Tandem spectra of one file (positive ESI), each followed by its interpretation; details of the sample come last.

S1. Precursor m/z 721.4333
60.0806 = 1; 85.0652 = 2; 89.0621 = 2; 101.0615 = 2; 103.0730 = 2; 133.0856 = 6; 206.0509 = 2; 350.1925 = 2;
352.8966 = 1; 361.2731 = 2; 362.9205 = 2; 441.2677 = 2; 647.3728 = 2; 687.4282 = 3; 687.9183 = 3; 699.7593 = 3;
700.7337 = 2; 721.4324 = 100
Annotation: Low-mass fragments fit 85.0652 C5H9O+, 60.0806 C3H10N+. No confident formula. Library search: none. Eluted at 1218 s.

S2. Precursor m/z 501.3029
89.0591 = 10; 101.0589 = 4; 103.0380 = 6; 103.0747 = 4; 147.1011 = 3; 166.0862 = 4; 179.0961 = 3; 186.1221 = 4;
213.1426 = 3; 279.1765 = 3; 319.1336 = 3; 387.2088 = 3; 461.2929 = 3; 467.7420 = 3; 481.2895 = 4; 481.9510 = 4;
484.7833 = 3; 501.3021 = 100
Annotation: Low-mass fragments fit 103.0380 C4H7O3+, 89.0591 C4H9O2+. Often a marker: 89.0591 (polyethylene glycol unit); isomers are possible. No confident formula. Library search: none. Eluted at 1210 s.

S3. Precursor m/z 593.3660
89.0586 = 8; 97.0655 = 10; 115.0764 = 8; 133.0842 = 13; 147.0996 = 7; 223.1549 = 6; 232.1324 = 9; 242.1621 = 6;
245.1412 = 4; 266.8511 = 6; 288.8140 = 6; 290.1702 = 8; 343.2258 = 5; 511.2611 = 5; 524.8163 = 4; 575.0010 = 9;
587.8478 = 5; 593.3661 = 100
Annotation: Ion formula probably C28H58KO10+. Another ion of the same compound would help confirm this. Eluted at 1185 s.

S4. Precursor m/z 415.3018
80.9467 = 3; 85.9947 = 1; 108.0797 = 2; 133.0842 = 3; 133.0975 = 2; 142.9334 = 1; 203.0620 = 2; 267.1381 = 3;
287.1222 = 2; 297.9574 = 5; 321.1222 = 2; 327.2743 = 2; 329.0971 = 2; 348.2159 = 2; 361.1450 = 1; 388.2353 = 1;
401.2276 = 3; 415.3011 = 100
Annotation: Ion formula probably C21H44NaO6+. Another ion of the same compound would help confirm this. Eluted at 1199 s.

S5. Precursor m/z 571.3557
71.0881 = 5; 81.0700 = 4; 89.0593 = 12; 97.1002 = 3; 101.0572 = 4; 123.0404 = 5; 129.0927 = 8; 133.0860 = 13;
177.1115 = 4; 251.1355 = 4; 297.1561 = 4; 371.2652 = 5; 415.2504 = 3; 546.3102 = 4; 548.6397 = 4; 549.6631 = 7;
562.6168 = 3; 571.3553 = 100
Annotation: Low-mass fragments fit 133.0860 C6H13O3+, 97.1002 C7H13+, 89.0593 C4H9O2+, 81.0700 C6H9+. Often a marker: 133.0860 (polyethylene glycol unit), 89.0593 (polyethylene glycol unit); isomers are possible. No confident formula. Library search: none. Eluted at 1185 s.

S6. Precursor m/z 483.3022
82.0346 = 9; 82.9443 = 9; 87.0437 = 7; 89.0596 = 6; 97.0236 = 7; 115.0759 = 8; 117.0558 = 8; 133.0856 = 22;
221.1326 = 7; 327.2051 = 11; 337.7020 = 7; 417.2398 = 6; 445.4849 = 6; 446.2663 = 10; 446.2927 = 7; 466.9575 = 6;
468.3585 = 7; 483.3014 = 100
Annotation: Low-mass fragments fit 115.0759 C6H11O2+, 89.0596 C4H9O2+, 87.0437 C4H7O2+. Often a marker: 89.0596 (polyethylene glycol unit); isomers are possible. No confident formula. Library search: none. Eluted at 1190 s.

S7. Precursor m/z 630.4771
71.0848 = 12 C5H11+; 85.1007 = 23 C6H13+; 89.0599 = 82 C4H9O2+; 99.1164 = 17 C7H15+; 133.0856 = 100 C6H13O3+; 145.1220 = 17 C8H17O2+; 161.1146 = 11; 177.1110 = 27 C8H17O4+;
221.1377 = 15 C10H21O5+; 243.2289 = 11; 287.2641 = 13; 309.1924 = 10 C17H27NO4+•; 459.2778 = 12 C20H43O11+; 608.3708 = 14; 608.7036 = 15; 613.4495 = 37 C31H65O11+;
614.4501 = 14; 630.4755 = 44 C31H68NO11+ precursor
Annotation: C31H68NO11+; most likely C31H64O11 as [M+NH4]+. No structure assigned. Class: Organooxygen compounds. Confidence 0.89. Eluted at 1218 s.
Possible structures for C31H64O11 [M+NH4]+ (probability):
CCCCCCCCCCCOCCOCCOCCOCCOCCOCCOCCOCCOCCOCCO 0.48
none of these 0.52

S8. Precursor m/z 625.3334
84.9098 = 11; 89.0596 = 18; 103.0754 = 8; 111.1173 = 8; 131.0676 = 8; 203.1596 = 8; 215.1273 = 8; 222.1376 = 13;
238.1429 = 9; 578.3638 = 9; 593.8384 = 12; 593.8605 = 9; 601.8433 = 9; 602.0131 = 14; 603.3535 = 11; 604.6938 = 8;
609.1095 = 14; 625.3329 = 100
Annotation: Low-mass fragments fit 111.1173 C8H15+, 103.0754 C5H11O2+, 89.0596 C4H9O2+. Often a marker: 89.0596 (polyethylene glycol unit); isomers are possible. No confident formula. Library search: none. Eluted at 1190 s.

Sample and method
Source: Homo sapiens
Instrument: 6540 Q-TOF LC/MS
Preparation in this study: Intracellular metabolites extracted with cold acetonitrile/water and methanol:ACN:water; HSS T3 C18 reversed-phase UPLC, Agilent 6540 Q-TOF, positive mode, data-dependent MS/MS.
Sample: material: MAIT cells (CD161+ TCR Va7.2+), intracellular extract; treatment: anti-CD3/CD28 antibodies; time: 16 h
Project: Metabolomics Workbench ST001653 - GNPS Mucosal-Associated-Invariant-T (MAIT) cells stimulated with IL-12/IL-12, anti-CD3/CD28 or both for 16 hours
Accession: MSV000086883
